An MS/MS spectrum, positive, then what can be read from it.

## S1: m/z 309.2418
81.0703,118 "C6H9+";95.0490,96 "C6H7O+"
95.0877,106;97.1025,89
99.0792,173 "C6H11O+";109.1007,146 "C8H13+"
119.0865,186;125.0966,63 "C8H13O+"
133.1001,114 "C10H13+";135.1155,56 "C10H15+"
137.0968,52;147.1202,52
149.1355,72;150.1383,55
151.1113,272 "C10H15O+";163.1530,49
179.0723,61;179.1435,216
231.2046,62;277.2148,1000 "C18H29O2+ loss of CH4O"
278.2211,127;309.2427,83 "C19H33O3+ precursor"
Assignment: A weak lead: FA 18:3;O methyl ester, C19H32O3, [M+H]+. It comes off at 9.6 min.

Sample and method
Organism: Homo sapiens
Mass spectrometer: maXis 4G
Preparation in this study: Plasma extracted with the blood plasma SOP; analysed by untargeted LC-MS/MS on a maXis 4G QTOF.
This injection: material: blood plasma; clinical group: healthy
Title: Nobel twin study blood plasma
